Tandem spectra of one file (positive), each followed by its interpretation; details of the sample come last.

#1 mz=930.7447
(89.060,1000), (85.102,478) (C6H13+), (117.091,254) (C6H13O2+), (97.102,203) (C7H13+), (133.086,164), (313.310,159) (C20H41O2+), (83.086,142) (C6H11+), (177.112,135), (87.045,117) (C4H7O2+), (111.117,116) (C8H15+), (131.107,83) (C7H15O2+), (99.117,62) (C7H15+), (357.337,60) (C22H45O3+), (161.117,57) (C8H17O3+)
Best ion formula, uncertain: C49H104NO14+. (p = 0.81). tR 698 s.

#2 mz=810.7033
(85.102,1000) (C6H13+), (117.091,387) (C6H13O2+), (97.102,243) (C7H13+), (369.373,191) (C24H49O2+), (311.331,163) (C21H43O+), (99.117,160) (C7H15+), (111.117,149) (C8H15+), (83.086,138) (C6H11+), (253.289,117) (C18H37+), (113.133,99) (C8H17+), (175.133,71) (C9H19O3+), (127.148,68) (C9H19+), (125.133,67) (C9H17+), (155.180,57) (C11H23+)
Likely formula C45H92O10 ([M+NH4]+, ion C45H96NO10+). (p = 0.87). tR 702 s.
Chance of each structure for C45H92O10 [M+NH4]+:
CCCCCCCCCCCCCCCCCCOCC(C)OCC(C)OCC(C)OCC(C)OCC(C)OCC(C)OCC(C)OCC(C)OCC(C)O (in silico), p=15%
CCCCCCCCCCCCCCCCCCOC(C)COC(C)COC(C)COC(C)COC(C)COC(C)COC(C)COC(C)COC(C)CO, p=8%
not listed, p=77%

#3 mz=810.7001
(85.102,1000) (C6H13+), (97.102,447) (C7H13+), (117.091,443) (C6H13O2+), (83.086,312) (C6H11+), (111.117,280) (C8H15+), (89.060,247), (99.117,172) (C7H15+), (369.373,167) (C24H49O2+), (311.331,167) (C21H43O+), (125.133,116) (C9H17+), (253.289,112) (C18H37+), (81.071,102) (C6H9+), (113.133,93) (C8H17+), (95.086,91) (C7H11+)
Likely formula C45H92O10 ([M+NH4]+, ion C45H96NO10+). (p = 0.86). tR 697 s.
Chance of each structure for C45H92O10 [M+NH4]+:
CCCCCCCCCCCCCCCCCCOCC(C)OCC(C)OCC(C)OCC(C)OCC(C)OCC(C)OCC(C)OCC(C)OCC(C)O (in silico), p=15%
CCCCCCCCCCCCCCCCCCOC(C)COC(C)COC(C)COC(C)COC(C)COC(C)COC(C)COC(C)COC(C)CO, p=8%
not listed, p=77%

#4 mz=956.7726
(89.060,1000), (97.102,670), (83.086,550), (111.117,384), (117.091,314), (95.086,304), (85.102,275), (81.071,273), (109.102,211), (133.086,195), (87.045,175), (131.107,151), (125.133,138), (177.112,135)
Small ions: 125.133 C9H17+, 117.091 C6H13O2+, 111.117 C8H15+, 109.102 C8H13+, 97.102 C7H13+, 95.086 C7H11+, 89.060 C4H9O2+, 87.045 C4H7O2+, 85.102 C6H13+, 83.086 C6H11+, 81.071 C6H9+. Possible markers: 89.060 (polyethylene glycol unit). tR 697 s.

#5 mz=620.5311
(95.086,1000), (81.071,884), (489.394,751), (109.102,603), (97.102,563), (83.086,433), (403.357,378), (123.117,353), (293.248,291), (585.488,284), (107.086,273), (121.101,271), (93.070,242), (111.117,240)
Small ions: 123.117 C9H15+, 121.101 C9H13+, 111.117 C8H15+, 109.102 C8H13+, 107.086 C8H11+, 97.102 C7H13+, 95.086 C7H11+, 93.070 C7H9+, 83.086 C6H11+, 81.071 C6H9+. tR 694 s.

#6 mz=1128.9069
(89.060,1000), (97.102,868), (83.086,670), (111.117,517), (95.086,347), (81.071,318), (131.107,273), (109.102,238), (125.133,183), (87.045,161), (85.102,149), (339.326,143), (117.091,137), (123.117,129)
Small ions: 125.133 C9H17+, 123.117 C9H15+, 117.091 C6H13O2+, 111.117 C8H15+, 109.102 C8H13+, 97.102 C7H13+, 95.086 C7H11+, 89.060 C4H9O2+, 87.045 C4H7O2+, 85.102 C6H13+, 83.086 C6H11+, 81.071 C6H9+. Possible markers: 89.060 (polyethylene glycol unit). tR 699 s.

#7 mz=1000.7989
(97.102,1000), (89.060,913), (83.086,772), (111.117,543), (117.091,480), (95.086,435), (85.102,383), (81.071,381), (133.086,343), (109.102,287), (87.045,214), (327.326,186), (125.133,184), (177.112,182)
Small ions: 125.133 C9H17+, 117.091 C6H13O2+, 111.117 C8H15+, 109.102 C8H13+, 97.102 C7H13+, 95.086 C7H11+, 89.060 C4H9O2+, 87.045 C4H7O2+, 85.102 C6H13+, 83.086 C6H11+, 81.071 C6H9+. Possible markers: 89.060 (polyethylene glycol unit). tR 694 s.

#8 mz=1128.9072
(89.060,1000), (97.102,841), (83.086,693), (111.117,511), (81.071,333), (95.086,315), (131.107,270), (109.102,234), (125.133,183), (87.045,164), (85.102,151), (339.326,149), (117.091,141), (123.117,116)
Small ions: 125.133 C9H17+, 123.117 C9H15+, 117.091 C6H13O2+, 111.117 C8H15+, 109.102 C8H13+, 97.102 C7H13+, 95.086 C7H11+, 89.060 C4H9O2+, 87.045 C4H7O2+, 85.102 C6H13+, 83.086 C6H11+, 81.071 C6H9+. Possible markers: 89.060 (polyethylene glycol unit). tR 695 s.

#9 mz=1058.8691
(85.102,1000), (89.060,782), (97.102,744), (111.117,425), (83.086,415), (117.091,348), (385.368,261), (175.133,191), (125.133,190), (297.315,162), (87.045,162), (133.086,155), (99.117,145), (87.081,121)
Small ions: 125.133 C9H17+, 117.091 C6H13O2+, 111.117 C8H15+, 99.117 C7H15+, 97.102 C7H13+, 89.060 C4H9O2+, 87.081 C5H11O+, 87.045 C4H7O2+, 85.102 C6H13+, 83.086 C6H11+. Possible markers: 89.060 (polyethylene glycol unit). tR 700 s.

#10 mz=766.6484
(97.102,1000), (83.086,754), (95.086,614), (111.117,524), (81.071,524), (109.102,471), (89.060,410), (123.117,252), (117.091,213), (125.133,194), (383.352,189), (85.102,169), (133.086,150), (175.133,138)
Small ions: 125.133 C9H17+, 123.117 C9H15+, 117.091 C6H13O2+, 111.117 C8H15+, 109.102 C8H13+, 97.102 C7H13+, 95.086 C7H11+, 89.060 C4H9O2+, 85.102 C6H13+, 83.086 C6H11+, 81.071 C6H9+. Possible markers: 89.060 (polyethylene glycol unit). tR 701 s.

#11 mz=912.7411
(97.102,1000) (C7H13+), (83.086,803) (C6H11+), (89.060,656), (111.117,526) (C8H15+), (95.086,475) (C7H11+), (81.071,414) (C6H9+), (117.091,390) (C6H13O2+), (85.102,360) (C6H13+), (109.102,342) (C8H13+), (133.086,244), (125.133,193) (C9H17+), (123.117,174) (C9H15+), (103.076,154) (C5H11O2+), (87.045,151) (C4H7O2+)
Best ion formula, uncertain: C49H102NO13+. Another ion of the same compound would help confirm this. (p = 0.58). tR 702 s.

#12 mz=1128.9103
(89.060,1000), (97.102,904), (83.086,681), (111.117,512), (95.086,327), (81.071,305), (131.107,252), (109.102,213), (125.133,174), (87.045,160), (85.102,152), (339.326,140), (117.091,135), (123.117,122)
Small ions: 125.133 C9H17+, 123.117 C9H15+, 117.091 C6H13O2+, 111.117 C8H15+, 109.102 C8H13+, 97.102 C7H13+, 95.086 C7H11+, 89.060 C4H9O2+, 87.045 C4H7O2+, 85.102 C6H13+, 83.086 C6H11+, 81.071 C6H9+. Possible markers: 89.060 (polyethylene glycol unit). tR 696 s.

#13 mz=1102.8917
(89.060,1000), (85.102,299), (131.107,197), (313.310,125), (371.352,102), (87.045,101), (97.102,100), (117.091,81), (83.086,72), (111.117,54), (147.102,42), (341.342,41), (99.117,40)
Small ions: 117.091 C6H13O2+, 111.117 C8H15+, 97.102 C7H13+, 89.060 C4H9O2+, 87.045 C4H7O2+, 85.102 C6H13+, 83.086 C6H11+. Possible markers: 89.060 (polyethylene glycol unit). tR 693 s.

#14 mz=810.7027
(85.102,1000) (C6H13+), (117.091,439) (C6H13O2+), (97.102,333) (C7H13+), (83.086,203) (C6H11+), (369.373,199) (C24H49O2+), (111.117,198) (C8H15+), (311.331,181) (C21H43O+), (99.117,164) (C7H15+), (89.060,126), (113.133,106) (C8H17+), (253.289,103) (C18H37+), (125.133,100) (C9H17+), (175.133,90) (C9H19O3+), (127.148,70) (C9H19+)
Likely formula C45H92O10 ([M+NH4]+, ion C45H96NO10+). (p = 0.87). tR 698 s.
Chance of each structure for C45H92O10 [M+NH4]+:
CCCCCCCCCCCCCCCCCCOCC(C)OCC(C)OCC(C)OCC(C)OCC(C)OCC(C)OCC(C)OCC(C)OCC(C)O (in silico), p=15%
CCCCCCCCCCCCCCCCCCOC(C)COC(C)COC(C)COC(C)COC(C)COC(C)COC(C)COC(C)COC(C)CO, p=8%
not listed, p=77%

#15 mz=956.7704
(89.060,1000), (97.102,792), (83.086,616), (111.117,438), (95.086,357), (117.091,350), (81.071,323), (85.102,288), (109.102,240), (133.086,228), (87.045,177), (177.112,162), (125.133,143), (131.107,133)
Small ions: 125.133 C9H17+, 117.091 C6H13O2+, 111.117 C8H15+, 109.102 C8H13+, 97.102 C7H13+, 95.086 C7H11+, 89.060 C4H9O2+, 87.045 C4H7O2+, 85.102 C6H13+, 83.086 C6H11+, 81.071 C6H9+. Possible markers: 89.060 (polyethylene glycol unit). tR 697 s.

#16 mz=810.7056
(85.102,1000) (C6H13+), (117.091,427) (C6H13O2+), (97.102,267) (C7H13+), (369.373,193) (C24H49O2+), (99.117,177) (C7H15+), (83.086,176) (C6H11+), (311.331,171) (C21H43O+), (111.117,169) (C8H15+), (253.289,114) (C18H37+), (113.133,98) (C8H17+), (175.133,82) (C9H19O3+), (125.133,73) (C9H17+), (127.148,71) (C9H19+), (169.195,64) (C12H25+)
Likely formula C45H92O10 ([M+NH4]+, ion C45H96NO10+). (p = 0.87). tR 700 s.
Chance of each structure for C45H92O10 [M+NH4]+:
CCCCCCCCCCCCCCCCCCOCC(C)OCC(C)OCC(C)OCC(C)OCC(C)OCC(C)OCC(C)OCC(C)OCC(C)O (in silico), p=15%
CCCCCCCCCCCCCCCCCCOC(C)COC(C)COC(C)COC(C)COC(C)COC(C)COC(C)COC(C)COC(C)CO, p=8%
not listed, p=77%

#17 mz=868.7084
(89.060,1000), (97.102,883) (C7H13+), (83.086,727) (C6H11+), (111.117,517) (C8H15+), (95.086,346) (C7H11+), (81.071,316) (C6H9+), (339.326,258) (C22H43O2+), (109.102,250) (C8H13+), (131.107,227) (C7H15O2+), (177.112,187), (125.133,180) (C9H17+), (117.091,173) (C6H13O2+), (85.102,166) (C6H13+), (123.117,130) (C9H15+)
Best ion formula, uncertain: C47H98NO12+. (p = 0.55). tR 704 s.

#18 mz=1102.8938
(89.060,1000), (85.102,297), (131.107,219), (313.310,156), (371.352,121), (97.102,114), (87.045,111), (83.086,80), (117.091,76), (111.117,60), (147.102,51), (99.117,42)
Small ions: 117.091 C6H13O2+, 111.117 C8H15+, 97.102 C7H13+, 89.060 C4H9O2+, 87.045 C4H7O2+, 85.102 C6H13+, 83.086 C6H11+. Possible markers: 89.060 (polyethylene glycol unit). tR 699 s.

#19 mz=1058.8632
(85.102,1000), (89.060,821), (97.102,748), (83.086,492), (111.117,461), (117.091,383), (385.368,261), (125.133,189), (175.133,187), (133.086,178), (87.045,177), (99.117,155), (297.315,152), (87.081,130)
Small ions: 125.133 C9H17+, 117.091 C6H13O2+, 111.117 C8H15+, 99.117 C7H15+, 97.102 C7H13+, 89.060 C4H9O2+, 87.081 C5H11O+, 87.045 C4H7O2+, 85.102 C6H13+, 83.086 C6H11+. Possible markers: 89.060 (polyethylene glycol unit). tR 702 s.

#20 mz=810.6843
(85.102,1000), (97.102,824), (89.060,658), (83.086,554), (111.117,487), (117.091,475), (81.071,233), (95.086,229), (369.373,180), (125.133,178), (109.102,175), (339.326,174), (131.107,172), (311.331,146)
Small ions: 125.133 C9H17+, 117.091 C6H13O2+, 111.117 C8H15+, 109.102 C8H13+, 97.102 C7H13+, 95.086 C7H11+, 89.060 C4H9O2+, 85.102 C6H13+, 83.086 C6H11+, 81.071 C6H9+. Possible markers: 89.060 (polyethylene glycol unit). tR 695 s.

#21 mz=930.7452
(89.060,1000), (85.102,350) (C6H13+), (285.279,204) (C18H37O2+), (131.107,157) (C7H15O2+), (117.091,137) (C6H13O2+), (97.102,119) (C7H13+), (177.112,109), (87.045,89) (C4H7O2+), (83.086,82) (C6H11+), (111.117,70) (C8H15+), (133.086,61), (99.117,49) (C7H15+), (175.133,41) (C9H19O3+)
Best ion formula, uncertain: C49H104NO14+. (p = 0.81). tR 692 s.

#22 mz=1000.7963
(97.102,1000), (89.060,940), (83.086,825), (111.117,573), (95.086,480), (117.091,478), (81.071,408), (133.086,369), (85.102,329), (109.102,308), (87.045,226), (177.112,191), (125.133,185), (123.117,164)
Small ions: 125.133 C9H17+, 123.117 C9H15+, 117.091 C6H13O2+, 111.117 C8H15+, 109.102 C8H13+, 97.102 C7H13+, 95.086 C7H11+, 89.060 C4H9O2+, 87.045 C4H7O2+, 85.102 C6H13+, 83.086 C6H11+, 81.071 C6H9+. Possible markers: 89.060 (polyethylene glycol unit). tR 695 s.

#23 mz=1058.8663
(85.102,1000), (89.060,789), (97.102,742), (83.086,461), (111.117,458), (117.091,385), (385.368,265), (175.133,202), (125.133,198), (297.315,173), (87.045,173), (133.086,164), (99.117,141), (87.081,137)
Small ions: 125.133 C9H17+, 117.091 C6H13O2+, 111.117 C8H15+, 99.117 C7H15+, 97.102 C7H13+, 89.060 C4H9O2+, 87.081 C5H11O+, 87.045 C4H7O2+, 85.102 C6H13+, 83.086 C6H11+. Possible markers: 89.060 (polyethylene glycol unit). tR 702 s.

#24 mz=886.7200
(89.060,1000), (85.102,896) (C6H13+), (97.102,453) (C7H13+), (117.091,407) (C6H13O2+), (83.086,297) (C6H11+), (111.117,277) (C8H15+), (329.305,209) (C20H41O3+), (133.086,205), (175.133,172) (C9H19O3+), (87.045,149) (C4H7O2+), (125.133,133) (C9H17+), (99.117,115) (C7H15+), (357.336,112) (C22H45O3+), (87.081,100) (C5H11O+)
Tentatively CCCCCCCCCCCCCCCCCCOCCOCCOCCOCCOCCOCCOCCOCCOCCOCCOCCOCCOCCCCC or a related isomer (C47H96O13, [M+NH4]+). (p = 0.51). tR 698 s.

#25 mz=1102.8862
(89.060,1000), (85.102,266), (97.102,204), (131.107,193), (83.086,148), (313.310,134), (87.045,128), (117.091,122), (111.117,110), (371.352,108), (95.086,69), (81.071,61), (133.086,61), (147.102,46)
Small ions: 117.091 C6H13O2+, 111.117 C8H15+, 97.102 C7H13+, 95.086 C7H11+, 89.060 C4H9O2+, 87.045 C4H7O2+, 85.102 C6H13+, 83.086 C6H11+, 81.071 C6H9+. Possible markers: 89.060 (polyethylene glycol unit). tR 702 s.

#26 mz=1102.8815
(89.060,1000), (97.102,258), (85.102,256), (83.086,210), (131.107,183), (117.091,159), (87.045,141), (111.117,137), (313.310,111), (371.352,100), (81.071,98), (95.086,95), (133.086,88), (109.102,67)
Small ions: 117.091 C6H13O2+, 111.117 C8H15+, 109.102 C8H13+, 97.102 C7H13+, 95.086 C7H11+, 89.060 C4H9O2+, 87.045 C4H7O2+, 85.102 C6H13+, 83.086 C6H11+, 81.071 C6H9+. Possible markers: 89.060 (polyethylene glycol unit). tR 703 s.

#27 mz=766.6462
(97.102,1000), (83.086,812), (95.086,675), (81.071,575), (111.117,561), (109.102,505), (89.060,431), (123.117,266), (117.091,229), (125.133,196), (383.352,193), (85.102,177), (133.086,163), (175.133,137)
Small ions: 125.133 C9H17+, 123.117 C9H15+, 117.091 C6H13O2+, 111.117 C8H15+, 109.102 C8H13+, 97.102 C7H13+, 95.086 C7H11+, 89.060 C4H9O2+, 85.102 C6H13+, 83.086 C6H11+, 81.071 C6H9+. Possible markers: 89.060 (polyethylene glycol unit). tR 696 s.

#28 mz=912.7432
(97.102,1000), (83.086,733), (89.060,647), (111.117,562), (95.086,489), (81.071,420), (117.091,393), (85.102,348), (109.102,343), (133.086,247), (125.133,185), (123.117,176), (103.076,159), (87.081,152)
Small ions: 125.133 C9H17+, 123.117 C9H15+, 117.091 C6H13O2+, 111.117 C8H15+, 109.102 C8H13+, 103.076 C5H11O2+, 97.102 C7H13+, 95.086 C7H11+, 89.060 C4H9O2+, 87.081 C5H11O+, 85.102 C6H13+, 83.086 C6H11+, 81.071 C6H9+. Possible markers: 89.060 (polyethylene glycol unit). tR 700 s.

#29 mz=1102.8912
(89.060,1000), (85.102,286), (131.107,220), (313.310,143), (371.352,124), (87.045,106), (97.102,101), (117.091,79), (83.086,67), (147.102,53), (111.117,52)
Small ions: 117.091 C6H13O2+, 111.117 C8H15+, 97.102 C7H13+, 89.060 C4H9O2+, 87.045 C4H7O2+, 85.102 C6H13+, 83.086 C6H11+. Possible markers: 89.060 (polyethylene glycol unit). tR 698 s.

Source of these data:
Sample origin: Mus musculus
Acquired on: Q Exactive
Study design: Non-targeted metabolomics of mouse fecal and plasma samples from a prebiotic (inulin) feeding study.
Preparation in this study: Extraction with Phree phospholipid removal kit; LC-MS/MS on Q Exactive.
Treatment: inulin prebiotic
Extract: Phree phospholipid removal kit
Material: feces
Dataset: Plasma and Fecal Samples
Keywords: metabolomics, plasma
Accession: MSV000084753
